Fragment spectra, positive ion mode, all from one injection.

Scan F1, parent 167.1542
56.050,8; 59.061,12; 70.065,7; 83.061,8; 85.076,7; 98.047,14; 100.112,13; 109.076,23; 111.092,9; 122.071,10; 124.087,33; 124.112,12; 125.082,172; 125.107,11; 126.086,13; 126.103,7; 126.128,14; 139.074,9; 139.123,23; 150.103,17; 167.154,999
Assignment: Best ion formula, uncertain: C10H19N2+. Another ion of the same compound would help confirm this. It comes off at 7.5 min.

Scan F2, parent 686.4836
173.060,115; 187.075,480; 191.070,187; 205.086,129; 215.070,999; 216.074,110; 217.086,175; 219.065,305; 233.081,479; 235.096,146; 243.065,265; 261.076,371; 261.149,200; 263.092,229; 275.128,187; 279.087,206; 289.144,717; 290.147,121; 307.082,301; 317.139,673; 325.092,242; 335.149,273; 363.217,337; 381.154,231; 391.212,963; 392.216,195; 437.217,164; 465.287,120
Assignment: Best ion formula, uncertain: C37H68NO10+. This scan alone may not settle the call. (p = 0.72). It comes off at 7.3 min.
Peak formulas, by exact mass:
  m/z 363.217 C21H31O5+
  m/z 335.149 C18H23O6+
  m/z 325.092 C15H17O8+
  m/z 317.139 C18H21O5+
  m/z 307.082 C15H15O7+
  m/z 289.144 C17H21O4+
  m/z 279.087 C14H15O6+
  m/z 275.128 C16H19O4+
  m/z 263.092 C14H15O5+
  m/z 261.149 C16H21O3+
  m/z 261.076 C14H13O5+
  m/z 243.065 C14H11O4+
  m/z 235.096 C13H15O4+
  m/z 233.081 C13H13O4+
  m/z 219.065 C12H11O4+
  m/z 217.086 C13H13O3+
  m/z 215.070 C13H11O3+
  m/z 205.086 C12H13O3+
  m/z 191.070 C11H11O3+
  m/z 187.075 C12H11O2+
  m/z 173.060 C11H9O2+

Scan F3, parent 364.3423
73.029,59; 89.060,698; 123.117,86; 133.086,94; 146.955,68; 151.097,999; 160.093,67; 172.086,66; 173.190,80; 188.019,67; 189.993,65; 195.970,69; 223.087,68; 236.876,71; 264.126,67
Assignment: Ion C20H46NO4+, likely [M+NH4]+ of C20H42O4; structure open. (p = 0.76). It comes off at 7.1 min.
Peak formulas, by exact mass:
  m/z 173.190 C11H25O+
  m/z 151.097 C6H15O4+
  m/z 123.117 C9H15+
  m/z 73.029 C3H5O2+
Structure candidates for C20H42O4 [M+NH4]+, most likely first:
  2-[2-(2-tetradecoxyethoxy)ethoxy]ethanol, CCCCCCCCCCCCCCOCCOCCOCCO 0.51
  2-[2-(2-tetradecan-2-yloxyethoxy)ethoxy]ethanol, CCCCCCCCCCCCC(C)OCCOCCOCCO 0.05
  none of these 0.44

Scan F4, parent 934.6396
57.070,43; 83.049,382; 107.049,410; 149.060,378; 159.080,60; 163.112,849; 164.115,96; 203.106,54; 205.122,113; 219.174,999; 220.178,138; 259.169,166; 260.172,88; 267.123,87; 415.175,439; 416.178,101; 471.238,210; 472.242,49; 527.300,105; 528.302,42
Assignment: Tentatively CC(C)(C)c1cc(CCC(=O)OCC(CO)(COC(=O)CCc2cc(C(C)(C)C)c(O)c(C(C)(C)C)c2)COC(=O)CCc2cc(C(C)(C)C)c(O)c(C(C)(C)C)c2)cc(C(C)(C)C)c1O (C56H84O10, [M+NH4]+). Class: Benzene and substituted derivatives. (p = 0.68). It comes off at 7.5 min.
Peak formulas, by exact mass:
  m/z 527.300 C31H43O7+
  m/z 471.238 C27H35O7+
  m/z 415.175 C23H27O7+
  m/z 267.123 C14H19O5+
  m/z 259.169 C17H23O2+
  m/z 219.174 C15H23O+
  m/z 205.122 C13H17O2+
  m/z 203.106 C13H15O2+
  m/z 163.112 C11H15O+
  m/z 159.080 C11H11O+
  m/z 149.060 C9H9O2+
  m/z 107.049 C7H7O+
  m/z 83.049 C5H7O+
  m/z 57.070 C4H9+
Structure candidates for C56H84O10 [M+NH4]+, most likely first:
  CC(C)(C)c1cc(CCC(=O)OCC(CO)(COC(=O)CCc2cc(C(C)(C)C)c(O)c(C(C)(C)C)c2)COC(=O)CCc2cc(C(C)(C)C)c(O)c(C(C)(C)C)c2)cc(C(C)(C)C)c1O 0.68
  none of these 0.32

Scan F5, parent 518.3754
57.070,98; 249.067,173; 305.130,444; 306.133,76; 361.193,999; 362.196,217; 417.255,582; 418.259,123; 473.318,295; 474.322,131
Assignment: Neutral losses: C2H7N to 473.318. Low-mass fragments fit 57.070 C4H9+. It comes off at 7.3 min.

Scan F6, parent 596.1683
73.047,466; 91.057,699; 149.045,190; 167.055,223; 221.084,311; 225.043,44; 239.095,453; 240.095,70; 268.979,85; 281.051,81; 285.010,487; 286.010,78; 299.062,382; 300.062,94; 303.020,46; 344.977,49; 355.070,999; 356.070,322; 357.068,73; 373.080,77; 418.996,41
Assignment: Reads as siloxane background ion. (p = 0.95). It comes off at 7.4 min.

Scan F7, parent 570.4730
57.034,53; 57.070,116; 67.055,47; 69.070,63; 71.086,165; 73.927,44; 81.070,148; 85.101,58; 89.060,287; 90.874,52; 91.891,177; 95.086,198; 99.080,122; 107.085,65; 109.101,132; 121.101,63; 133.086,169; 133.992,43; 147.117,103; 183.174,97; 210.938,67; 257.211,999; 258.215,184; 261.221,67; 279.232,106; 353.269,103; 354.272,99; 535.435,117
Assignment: Best ion formula, uncertain: C33H64NO6+. It comes off at 7.5 min.
Peak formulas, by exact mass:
  m/z 535.435 C33H59O5+ (H2O + NH3 lost)
  m/z 353.269 C21H37O4+
  m/z 279.232 C18H31O2+
  m/z 261.221 C18H29O+
  m/z 257.211 C15H29O3+
  m/z 183.174 C12H23O+
  m/z 147.117 C11H15+
  m/z 121.101 C9H13+
  m/z 109.101 C8H13+
  m/z 107.085 C8H11+
  m/z 99.080 C6H11O+
  m/z 95.086 C7H11+
  m/z 85.101 C6H13+
  m/z 81.070 C6H9+
  m/z 71.086 C5H11+
  m/z 69.070 C5H9+
  m/z 67.055 C5H7+
  m/z 57.070 C4H9+
  m/z 57.034 C3H5O+

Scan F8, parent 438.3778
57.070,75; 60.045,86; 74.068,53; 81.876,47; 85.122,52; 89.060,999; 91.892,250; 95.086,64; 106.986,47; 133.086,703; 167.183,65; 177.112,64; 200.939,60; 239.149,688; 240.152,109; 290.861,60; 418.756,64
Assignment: Ion C23H52NO6+, likely [M+NH4]+ of C23H48O6; structure open. (p = 0.87). It comes off at 7.4 min.
Peak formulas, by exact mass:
  m/z 239.149 C10H23O6+
  m/z 95.086 C7H11+
  m/z 57.070 C4H9+
Structure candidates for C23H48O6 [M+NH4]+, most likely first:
  2-[2-[2-[2-(2-tridecoxyethoxy)ethoxy]ethoxy]ethoxy]ethanol, CCCCCCCCCCCCCOCCOCCOCCOCCOCCO 0.13
  CCCCCCCCCCCC(C)OCCOCCOCCOCCOCCO (in silico) 0.08
  CCCCCCCC(CCCCC)OCCOCCOCCOCCOCCO 0.03
  none of these 0.76

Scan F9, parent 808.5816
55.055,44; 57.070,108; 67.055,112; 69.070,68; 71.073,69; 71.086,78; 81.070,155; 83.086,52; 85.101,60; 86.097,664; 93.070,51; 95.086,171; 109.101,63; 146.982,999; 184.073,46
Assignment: Ion C44H84NNaO8P+, likely [M+Na]+ of C44H84NO8P; structure open. (p = 0.72). It comes off at 7.2 min.
Peak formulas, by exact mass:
  m/z 146.982 C2H5NaO4P+
  m/z 109.101 C8H13+
  m/z 95.086 C7H11+
  m/z 93.070 C7H9+
  m/z 86.097 C5H12N+
  m/z 85.101 C6H13+
  m/z 83.086 C6H11+
  m/z 81.070 C6H9+
  m/z 71.086 C5H11+
  m/z 69.070 C5H9+
  m/z 67.055 C5H7+
  m/z 57.070 C4H9+
  m/z 55.055 C4H7+

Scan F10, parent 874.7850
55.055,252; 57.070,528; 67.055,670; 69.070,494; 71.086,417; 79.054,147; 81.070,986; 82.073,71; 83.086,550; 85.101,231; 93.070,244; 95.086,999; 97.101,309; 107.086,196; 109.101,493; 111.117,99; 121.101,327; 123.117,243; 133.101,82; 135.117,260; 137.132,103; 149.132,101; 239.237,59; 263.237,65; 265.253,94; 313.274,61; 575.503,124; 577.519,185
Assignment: Best ion formula, uncertain: C55H104NO6+. It comes off at 7.3 min.
Peak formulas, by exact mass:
  m/z 577.519 C37H69O4+
  m/z 575.503 C37H67O4+
  m/z 313.274 C19H37O3+
  m/z 265.253 C18H33O+
  m/z 263.237 C18H31O+
  m/z 239.237 C16H31O+
  m/z 149.132 C11H17+
  m/z 137.132 C10H17+
  m/z 135.117 C10H15+
  m/z 133.101 C10H13+
  m/z 123.117 C9H15+
  m/z 121.101 C9H13+
  m/z 111.117 C8H15+
  m/z 109.101 C8H13+
  m/z 107.086 C8H11+
  m/z 97.101 C7H13+
  m/z 95.086 C7H11+
  m/z 93.070 C7H9+
  m/z 85.101 C6H13+
  m/z 83.086 C6H11+
  m/z 81.070 C6H9+
  m/z 79.054 C6H7+
  m/z 71.086 C5H11+
  m/z 69.070 C5H9+
  m/z 67.055 C5H7+
  m/z 57.070 C4H9+
  m/z 55.055 C4H7+

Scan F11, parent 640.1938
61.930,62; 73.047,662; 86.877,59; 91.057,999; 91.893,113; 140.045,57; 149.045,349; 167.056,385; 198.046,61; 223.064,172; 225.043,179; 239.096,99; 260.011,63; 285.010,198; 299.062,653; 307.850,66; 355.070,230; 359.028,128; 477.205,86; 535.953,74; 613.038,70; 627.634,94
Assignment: Reads as siloxane background ion. (p = 0.95). It comes off at 7.5 min.

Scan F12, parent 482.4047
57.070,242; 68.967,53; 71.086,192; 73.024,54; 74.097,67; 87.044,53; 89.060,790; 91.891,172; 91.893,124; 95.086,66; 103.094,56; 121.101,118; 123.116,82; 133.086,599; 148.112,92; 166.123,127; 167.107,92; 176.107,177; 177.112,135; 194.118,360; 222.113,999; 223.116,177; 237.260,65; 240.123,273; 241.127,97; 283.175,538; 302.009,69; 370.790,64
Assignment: Ion formula C25H56NO7+; adduct and structure open. This scan alone may not settle the call. (p = 0.94). It comes off at 7.3 min.
Peak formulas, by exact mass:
  m/z 283.175 C12H27O7+
  m/z 194.118 C11H16NO2+
  m/z 176.107 C11H14NO+
  m/z 167.107 C10H15O2+
  m/z 166.123 C10H16NO+
  m/z 123.116 C9H15+
  m/z 121.101 C9H13+
  m/z 95.086 C7H11+
  m/z 87.044 C4H7O2+
  m/z 71.086 C5H11+
  m/z 57.070 C4H9+

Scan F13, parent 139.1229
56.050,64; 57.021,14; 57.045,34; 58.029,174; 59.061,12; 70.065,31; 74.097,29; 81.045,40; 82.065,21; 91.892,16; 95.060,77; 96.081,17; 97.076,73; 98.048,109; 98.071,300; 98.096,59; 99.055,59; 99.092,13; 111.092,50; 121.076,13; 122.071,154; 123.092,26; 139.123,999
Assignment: Best ion formula, uncertain: C8H15N2+. This spectrum alone may not be enough to confirm it. It comes off at 7.4 min.

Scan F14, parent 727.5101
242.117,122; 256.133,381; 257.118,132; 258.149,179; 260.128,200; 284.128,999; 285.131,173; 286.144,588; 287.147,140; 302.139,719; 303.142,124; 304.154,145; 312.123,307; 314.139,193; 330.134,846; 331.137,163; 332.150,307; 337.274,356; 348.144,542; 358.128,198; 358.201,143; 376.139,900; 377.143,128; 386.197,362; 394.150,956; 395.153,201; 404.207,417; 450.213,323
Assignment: Not annotated. It comes off at 7.2 min.

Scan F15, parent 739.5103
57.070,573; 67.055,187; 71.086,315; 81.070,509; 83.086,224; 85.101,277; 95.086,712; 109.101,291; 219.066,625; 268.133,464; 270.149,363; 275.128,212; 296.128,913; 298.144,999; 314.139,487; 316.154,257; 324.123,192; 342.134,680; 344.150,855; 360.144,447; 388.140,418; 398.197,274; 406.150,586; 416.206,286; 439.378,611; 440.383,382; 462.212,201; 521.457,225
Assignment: Formula candidates: C40H71N2O10+ (score 0.65, explains 87%). If C40H71N2O10+: main product ions: 521.457 C33H61O4+, 439.378 C27H51O4+, 406.150 C20H24NO8+, 398.197 C23H28NO5+, 388.140 C20H22NO7+, 360.144 C19H22NO6+, 344.150 C19H22NO5+, 342.134 C19H20NO5+, 324.123 C19H18NO4+, 316.154 C18H22NO4+, 314.139 C18H20NO4+, 298.144 C18H20NO3+, 296.128 C18H18NO3+, 275.128 C16H19O4+, 270.149 C17H20NO2+, 268.133 C17H18NO2+, 219.066 C12H11O4+, 109.101 C8H13+, 95.086 C7H11+, 85.101 C6H13+, 83.086 C6H11+, 81.070 C6H9+, 71.086 C5H11+, 67.055 C5H7+, 57.070 C4H9+. It comes off at 7.3 min.

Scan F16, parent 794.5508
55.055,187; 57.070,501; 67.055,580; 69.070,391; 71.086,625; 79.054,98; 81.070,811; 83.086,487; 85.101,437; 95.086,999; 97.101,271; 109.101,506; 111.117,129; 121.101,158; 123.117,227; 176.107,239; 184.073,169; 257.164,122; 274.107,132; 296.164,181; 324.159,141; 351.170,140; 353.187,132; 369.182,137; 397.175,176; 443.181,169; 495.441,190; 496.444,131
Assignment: Low-mass fragments fit 123.117 C9H15+, 121.101 C9H13+, 111.117 C8H15+, 109.101 C8H13+, 97.101 C7H13+, 95.086 C7H11+, 85.101 C6H13+, 83.086 C6H11+, 81.070 C6H9+, 79.054 C6H7+, 71.086 C5H11+, 69.070 C5H9+, 67.055 C5H7+, 57.070 C4H9+. It comes off at 7.1 min.

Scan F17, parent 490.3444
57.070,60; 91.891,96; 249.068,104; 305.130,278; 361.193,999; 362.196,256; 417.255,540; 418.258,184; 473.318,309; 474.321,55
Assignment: Best ion formula, uncertain: C29H49NO3P+. Class: Benzene and substituted derivatives. This scan alone may not settle the call. (p = 0.77). It comes off at 7.3 min.
Peak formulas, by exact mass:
  m/z 473.318 C29H46O3P+ (NH3 lost)
  m/z 417.255 C25H38O3P+ (C4H11N lost)
  m/z 361.193 C21H30O3P+
  m/z 305.130 C17H22O3P+
  m/z 249.068 C13H14O3P+
  m/z 57.070 C4H9+
Structure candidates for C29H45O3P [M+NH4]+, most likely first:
  bis(2,4-ditert-butylphenyl) methyl phosphite, COP(Oc1ccc(C(C)(C)C)cc1C(C)(C)C)Oc1ccc(C(C)(C)C)cc1C(C)(C)C 0.29
  CC(C)(C)c1ccc(OP(C)(=O)Oc2ccc(C(C)(C)C)cc2C(C)(C)C)c(C(C)(C)C)c1 0.08
  none of these 0.63

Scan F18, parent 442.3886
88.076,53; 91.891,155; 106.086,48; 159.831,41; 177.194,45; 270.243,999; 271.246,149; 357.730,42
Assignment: Formula candidates: C26H52NO4+ (score 0.65, explains 43%). Top candidate: [M+H]+ of C26H51NO4. If C26H52NO4+: assigned ions: 270.243 C16H32NO2+, 106.086 C4H12NO2+, 88.076 C4H10NO+. It comes off at 7.1 min.

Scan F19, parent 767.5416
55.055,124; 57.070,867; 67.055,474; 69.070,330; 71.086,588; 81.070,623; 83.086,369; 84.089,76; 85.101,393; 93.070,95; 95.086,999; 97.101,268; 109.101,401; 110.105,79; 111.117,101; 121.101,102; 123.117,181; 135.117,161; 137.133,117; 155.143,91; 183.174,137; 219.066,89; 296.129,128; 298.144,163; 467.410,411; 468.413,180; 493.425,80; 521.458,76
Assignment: Low-mass fragments fit 155.143 C10H19O+, 137.133 C10H17+, 135.117 C10H15+, 123.117 C9H15+, 121.101 C9H13+, 111.117 C8H15+, 109.101 C8H13+, 97.101 C7H13+, 95.086 C7H11+, 93.070 C7H9+, 85.101 C6H13+, 83.086 C6H11+, 81.070 C6H9+, 71.086 C5H11+, 69.070 C5H9+, 67.055 C5H7+, 57.070 C4H9+, 55.055 C4H7+. It comes off at 7.3 min.

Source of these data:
Organism or sample type: Homo sapiens
Mass spectrometer: Q Exactive
Material: human milk
